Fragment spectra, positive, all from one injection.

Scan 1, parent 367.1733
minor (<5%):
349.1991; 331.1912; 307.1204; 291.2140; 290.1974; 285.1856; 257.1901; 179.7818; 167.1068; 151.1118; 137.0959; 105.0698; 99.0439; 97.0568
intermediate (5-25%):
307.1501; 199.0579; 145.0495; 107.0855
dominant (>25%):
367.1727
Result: By mass alone: 151.1118 C10H15O+, 145.0495 C6H9O4+, 137.0959 C9H13O+, 107.0855 C8H11+, 105.0698 C8H9+, 99.0439 C5H7O2+. No formula scored well. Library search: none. It comes off at 405 s.

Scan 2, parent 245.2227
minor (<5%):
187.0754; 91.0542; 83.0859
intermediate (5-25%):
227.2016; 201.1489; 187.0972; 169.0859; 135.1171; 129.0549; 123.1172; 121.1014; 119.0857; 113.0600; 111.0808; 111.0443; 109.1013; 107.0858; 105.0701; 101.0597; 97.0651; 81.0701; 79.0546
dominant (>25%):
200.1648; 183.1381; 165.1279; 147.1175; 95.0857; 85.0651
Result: Losses from the precursor: C2H7N to 200.1648. By mass alone: 123.1172 C9H15+, 109.1013 C8H13+, 101.0597 C5H9O2+, 95.0857 C7H11+, 85.0651 C5H9O+, 81.0701 C6H9+. Ranked ion formulas (unconfirmed): C13H29N2O2+, score 0.13. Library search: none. It comes off at 391 s.

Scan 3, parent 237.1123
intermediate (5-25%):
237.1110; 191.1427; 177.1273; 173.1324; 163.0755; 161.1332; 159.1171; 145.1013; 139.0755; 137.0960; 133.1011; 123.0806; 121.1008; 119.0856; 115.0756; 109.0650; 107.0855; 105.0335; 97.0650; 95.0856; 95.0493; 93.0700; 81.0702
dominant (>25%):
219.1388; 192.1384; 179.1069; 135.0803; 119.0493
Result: Ion formula probably C13H17O4+. It comes off at 502 s.
Assigned peaks: 237.1110 C13H17O4+ precursor; 179.1069 C11H15O2+; 163.0755 C10H11O2+; 159.1171 C12H15+; 145.1013 C11H13+; 139.0755 C8H11O2+; 137.0960 C9H13O+; 135.0803 C9H11O+; 133.1011 C10H13+; 123.0806 C8H11O+; 121.1008 C9H13+; 119.0856 C9H11+; 119.0493 C8H7O+; 115.0756 C6H11O2+; 109.0650 C7H9O+; 107.0855 C8H11+; 105.0335 C7H5O+; 97.0650 C6H9O+; 95.0856 C7H11+; 95.0493 C6H7O+; 93.0700 C7H9+; 81.0702 C6H9+

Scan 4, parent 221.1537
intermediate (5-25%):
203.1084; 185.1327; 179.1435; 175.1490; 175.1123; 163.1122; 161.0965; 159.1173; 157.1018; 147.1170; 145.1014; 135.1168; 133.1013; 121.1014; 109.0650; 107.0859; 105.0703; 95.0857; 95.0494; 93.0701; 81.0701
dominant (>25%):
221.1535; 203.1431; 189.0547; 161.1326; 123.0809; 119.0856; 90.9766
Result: Ion formula C14H21O2+; adduct and structure open. It comes off at 419 s.
Assigned peaks: 221.1535 C14H21O2+ precursor; 203.1431 C14H19O+; 185.1327 C14H17+; 179.1435 C12H19O+; 175.1490 C13H19+; 175.1123 C12H15O+; 163.1122 C11H15O+; 161.1326 C12H17+; 161.0965 C11H13O+; 159.1173 C12H15+; 157.1018 C12H13+; 147.1170 C11H15+; 145.1014 C11H13+; 135.1168 C10H15+; 133.1013 C10H13+; 123.0809 C8H11O+; 121.1014 C9H13+; 119.0856 C9H11+; 109.0650 C7H9O+; 107.0859 C8H11+; 105.0703 C8H9+; 95.0857 C7H11+; 95.0494 C6H7O+; 93.0701 C7H9+; 81.0701 C6H9+

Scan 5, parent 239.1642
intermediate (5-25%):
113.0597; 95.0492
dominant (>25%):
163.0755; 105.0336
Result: Ion C14H23O3+, likely [M+H]+ of C14H22O3; structure open. It comes off at 466 s.
Assigned peaks: 113.0597 C6H9O2+; 105.0336 C7H5O+; 95.0492 C6H7O+

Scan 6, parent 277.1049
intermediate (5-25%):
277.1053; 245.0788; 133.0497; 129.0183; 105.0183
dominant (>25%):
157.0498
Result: Ion C13H18NaO5+, likely [M+Na]+ of C13H18O5; structure open. Another ion of the same compound would help confirm this. It comes off at 429 s.
Assigned peaks: 277.1053 C13H18NaO5+ precursor; 245.0788 C12H14NaO4+; 157.0498 C7H9O4+; 133.0497 C5H9O4+; 129.0183 C5H5O4+; 105.0183 C3H5O4+

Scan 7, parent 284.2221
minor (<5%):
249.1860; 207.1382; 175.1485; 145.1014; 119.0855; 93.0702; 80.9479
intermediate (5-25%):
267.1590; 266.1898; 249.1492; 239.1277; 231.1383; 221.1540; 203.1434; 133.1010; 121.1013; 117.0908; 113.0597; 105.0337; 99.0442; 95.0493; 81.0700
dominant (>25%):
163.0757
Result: Ion C16H30NO3+, likely [M+NH4]+ of C16H26O3; structure open. Much of the strong signal is not assigned to this ion. It comes off at 467 s.

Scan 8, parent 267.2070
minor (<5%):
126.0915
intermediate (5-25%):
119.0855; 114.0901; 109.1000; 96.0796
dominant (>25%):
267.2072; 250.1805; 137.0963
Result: Ion formula C15H27N2O2+; adduct and structure open. This scan alone may not settle the call. It comes off at 402 s.
Assigned peaks: 267.2072 C15H27N2O2+ precursor; 250.1805 C15H24NO2+; 137.0963 C9H13O+; 126.0915 C7H12NO+; 119.0855 C9H11+

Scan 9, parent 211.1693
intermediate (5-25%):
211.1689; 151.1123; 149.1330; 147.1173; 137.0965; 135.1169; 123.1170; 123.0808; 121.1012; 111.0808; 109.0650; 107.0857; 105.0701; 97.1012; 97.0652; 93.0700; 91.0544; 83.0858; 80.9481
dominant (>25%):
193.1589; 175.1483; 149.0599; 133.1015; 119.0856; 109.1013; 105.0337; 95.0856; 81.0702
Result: Ion formula C13H23O2+; adduct and structure open. It comes off at 502 s.
Assigned peaks: 211.1689 C13H23O2+ precursor; 193.1589 C13H21O+; 175.1483 C13H19+; 151.1123 C10H15O+; 149.1330 C11H17+; 147.1173 C11H15+; 137.0965 C9H13O+; 135.1169 C10H15+; 133.1015 C10H13+; 123.1170 C9H15+; 123.0808 C8H11O+; 121.1012 C9H13+; 111.0808 C7H11O+; 109.1013 C8H13+; 109.0650 C7H9O+; 107.0857 C8H11+; 105.0701 C8H9+; 97.1012 C7H13+; 97.0652 C6H9O+; 95.0856 C7H11+; 93.0700 C7H9+; 91.0544 C7H7+; 83.0858 C6H11+; 81.0702 C6H9+

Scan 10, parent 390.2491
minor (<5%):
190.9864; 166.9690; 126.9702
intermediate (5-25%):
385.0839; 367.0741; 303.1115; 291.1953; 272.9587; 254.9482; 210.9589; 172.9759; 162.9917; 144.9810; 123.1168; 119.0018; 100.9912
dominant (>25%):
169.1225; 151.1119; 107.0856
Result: Ion formula probably C19H36NO7+. It comes off at 405 s.
Ranked candidates for C19H32O7 [M+NH4]+: CC(=O)C=CC1C(C)CC(OC2OC(CO)C(O)C(O)C2O)CC1(C)C: 18%; CC1CC(OC2OC(CO)C(O)C(O)C2O)CC(C)(C)C1C=CCC=O: 9%; CCCCC(CCC=O)(OC(=O)CCC(=O)OCC)C1COC(C)(C)O1: 6%; something else: 67%
Assigned peaks: 291.1953 C18H27O3+; 169.1225 C10H17O2+; 151.1119 C10H15O+; 123.1168 C9H15+; 107.0856 C8H11+

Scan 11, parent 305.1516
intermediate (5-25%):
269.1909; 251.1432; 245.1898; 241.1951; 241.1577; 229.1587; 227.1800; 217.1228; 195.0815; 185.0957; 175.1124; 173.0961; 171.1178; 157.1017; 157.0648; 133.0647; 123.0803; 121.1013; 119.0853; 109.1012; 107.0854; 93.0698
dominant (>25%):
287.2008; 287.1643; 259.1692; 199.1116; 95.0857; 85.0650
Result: Ion formula probably C16H26KO3+. Another ion of the same compound would help confirm this. It comes off at 497 s.

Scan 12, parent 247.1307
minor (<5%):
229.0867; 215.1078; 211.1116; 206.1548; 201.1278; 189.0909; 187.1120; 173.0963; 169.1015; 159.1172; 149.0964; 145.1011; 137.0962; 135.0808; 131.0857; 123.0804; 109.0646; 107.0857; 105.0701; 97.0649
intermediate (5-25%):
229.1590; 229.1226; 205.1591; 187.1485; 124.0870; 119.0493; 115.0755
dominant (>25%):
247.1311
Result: Ion C13H20NaO3+, likely [M+Na]+ of C13H20O3; structure open. Another ion of the same compound would help confirm this. It comes off at 514 s.
Assigned peaks: 247.1311 C13H20NaO3+ precursor; 187.1120 C13H15O+; 173.0963 C12H13O+; 169.1015 C13H13+; 159.1172 C12H15+; 149.0964 C10H13O+; 145.1011 C11H13+; 137.0962 C9H13O+; 135.0808 C9H11O+; 131.0857 C10H11+; 123.0804 C8H11O+; 119.0493 C8H7O+; 115.0755 C6H11O2+; 109.0646 C7H9O+; 107.0857 C8H11+; 105.0701 C8H9+; 97.0649 C6H9O+

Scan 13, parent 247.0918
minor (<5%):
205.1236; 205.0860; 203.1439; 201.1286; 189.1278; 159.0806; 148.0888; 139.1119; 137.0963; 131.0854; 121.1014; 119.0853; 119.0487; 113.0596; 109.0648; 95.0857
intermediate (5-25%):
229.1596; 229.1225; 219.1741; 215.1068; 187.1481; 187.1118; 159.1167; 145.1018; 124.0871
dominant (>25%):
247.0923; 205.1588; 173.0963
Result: By mass alone: 159.1167 C12H15+, 145.1018 C11H13+, 131.0854 C10H11+, 124.0871 C6H10N3+, 121.1014 C9H13+, 113.0596 C6H9O2+, 109.0648 C7H9O+, 95.0857 C7H11+. No formula scored well. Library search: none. It comes off at 434 s.

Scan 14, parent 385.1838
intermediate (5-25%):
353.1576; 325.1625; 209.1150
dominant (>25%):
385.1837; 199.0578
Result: Ion formula probably C17H30NaO8+. It comes off at 508 s.
Assigned peaks: 385.1837 C17H30NaO8+ precursor; 353.1576 C16H26NaO7+; 325.1625 C15H26NaO6+; 209.1150 C10H18NaO3+; 199.0578 C7H12NaO5+

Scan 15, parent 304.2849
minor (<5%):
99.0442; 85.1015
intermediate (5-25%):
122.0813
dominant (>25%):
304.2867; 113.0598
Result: Ion formula probably C17H38NO3+. It comes off at 525 s.
Ranked candidates for C17H37NO3 [M+H]+: N,N-bis(2-hydroxyethyl)tridecan-1-amine oxide, CCCCCCCCCCCCC[N+]([O-])(CCO)CCO: 44%; something else: 56%
Assigned peaks: 304.2867 C17H38NO3+ precursor; 122.0813 C4H12NO3+; 113.0598 C6H9O2+; 99.0442 C5H7O2+; 85.1015 C6H13+

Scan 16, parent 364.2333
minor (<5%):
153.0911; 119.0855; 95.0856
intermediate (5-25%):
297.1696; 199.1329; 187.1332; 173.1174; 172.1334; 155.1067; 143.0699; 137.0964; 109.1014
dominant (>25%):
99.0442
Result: Ion formula probably C17H34NO7+. It comes off at 509 s.
Assigned peaks: 297.1696 C16H25O5+; 199.1329 C11H19O3+; 187.1332 C10H19O3+; 173.1174 C9H17O3+; 172.1334 C9H18NO2+; 155.1067 C9H15O2+; 153.0911 C9H13O2+; 143.0699 C7H11O3+; 137.0964 C9H13O+; 119.0855 C9H11+; 109.1014 C8H13+; 99.0442 C5H7O2+; 95.0856 C7H11+

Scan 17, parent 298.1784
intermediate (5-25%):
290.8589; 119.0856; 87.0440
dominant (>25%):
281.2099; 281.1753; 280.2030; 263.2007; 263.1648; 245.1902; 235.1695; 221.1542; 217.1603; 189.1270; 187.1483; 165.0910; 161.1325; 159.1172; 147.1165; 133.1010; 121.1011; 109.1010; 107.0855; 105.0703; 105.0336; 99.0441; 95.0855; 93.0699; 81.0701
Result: By mass alone: 161.1325 C12H17+, 159.1172 C12H15+, 147.1165 C11H15+, 133.1010 C10H13+, 121.1011 C9H13+, 119.0856 C9H11+, 109.1010 C8H13+, 107.0855 C8H11+, 105.0703 C8H9+, 99.0441 C5H7O2+, 95.0855 C7H11+, 93.0699 C7H9+, 87.0440 C4H7O2+, 81.0701 C6H9+. No formula scored well. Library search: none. It comes off at 521 s.

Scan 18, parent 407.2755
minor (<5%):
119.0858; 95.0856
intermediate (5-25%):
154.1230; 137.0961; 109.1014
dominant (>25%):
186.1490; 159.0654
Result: Ion formula probably C19H39N2O7+. Another ion of the same compound would help confirm this. It comes off at 430 s.
Assigned peaks: 186.1490 C10H20NO2+; 159.0654 C7H11O4+; 154.1230 C9H16NO+; 137.0961 C9H13O+; 119.0858 C9H11+; 109.1014 C8H13+; 95.0856 C7H11+

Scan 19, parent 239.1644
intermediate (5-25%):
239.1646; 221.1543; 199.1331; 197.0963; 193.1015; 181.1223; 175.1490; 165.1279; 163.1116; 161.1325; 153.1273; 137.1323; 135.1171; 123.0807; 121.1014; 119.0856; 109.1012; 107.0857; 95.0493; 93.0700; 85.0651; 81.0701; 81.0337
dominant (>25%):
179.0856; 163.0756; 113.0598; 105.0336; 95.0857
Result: Ion formula C14H23O3+; adduct and structure open. It comes off at 518 s.
Assigned peaks: 239.1646 C14H23O3+ precursor; 221.1543 C14H21O2+; 199.1331 C11H19O3+; 181.1223 C11H17O2+; 175.1490 C13H19+; 165.1279 C11H17O+; 163.1116 C11H15O+; 161.1325 C12H17+; 153.1273 C10H17O+; 137.1323 C10H17+; 135.1171 C10H15+; 123.0807 C8H11O+; 121.1014 C9H13+; 119.0856 C9H11+; 113.0598 C6H9O2+; 109.1012 C8H13+; 107.0857 C8H11+; 105.0336 C7H5O+; 95.0857 C7H11+; 95.0493 C6H7O+; 93.0700 C7H9+; 85.0651 C5H9O+; 81.0701 C6H9+; 81.0337 C5H5O+

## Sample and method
Source given for the study: environmental samples
Instrument: Q Exactive
Run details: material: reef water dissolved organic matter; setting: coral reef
Dataset: Moorea2021 Diel PearlJam Recharge
